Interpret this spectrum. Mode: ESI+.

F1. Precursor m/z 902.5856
m/z 67.055 (20) C5H7+ / m/z 69.070 (16) C5H9+ / m/z 71.073 (21) / m/z 71.086 (10) C5H11+ / m/z 79.055 (10) C6H7+ / m/z 81.070 (20) C6H9+ / m/z 83.086 (12) C6H11+ / m/z 85.102 (6) C6H13+ / m/z 86.097 (100) C5H12N+ / m/z 90.977 (5) / m/z 91.055 (9) C7H7+ / m/z 93.070 (12) C7H9+ / m/z 95.086 (20) C7H11+ / m/z 97.101 (9) C7H13+ / m/z 107.085 (5) C8H11+ / m/z 109.102 (7) C8H13+ / m/z 121.101 (5) C9H13+ / m/z 124.938 (8) / m/z 125.000 (6) / m/z 146.982 (90) C2H5NaO4P+ / m/z 164.930 (5) / m/z 184.073 (18) / m/z 286.989 (23) / m/z 465.234 (5) / m/z 651.518 (8) / m/z 709.514 (13) / m/z 766.569 (7) / m/z 768.591 (25) / m/z 774.586 (16) / m/z 775.517 (20) / m/z 776.574 (7) C47H80NNaO4P+ / m/z 777.530 (7) / m/z 833.624 (25) / m/z 834.594 (47) / m/z 835.611 (21) C48H86NO8P+• / m/z 836.607 (20)
Call: Tentative composition C49H86NNaO10P+. Another ion of the same compound would help confirm this. Estimated probability 0.89. RT = 336 s

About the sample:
Sample origin: Mus musculus
MS platform: Q Exactive Plus
Time: 10 days of treatment
Health: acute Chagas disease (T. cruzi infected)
Material: large intestine tissue
Treatment: carnitine
Intestine segment position: B
Data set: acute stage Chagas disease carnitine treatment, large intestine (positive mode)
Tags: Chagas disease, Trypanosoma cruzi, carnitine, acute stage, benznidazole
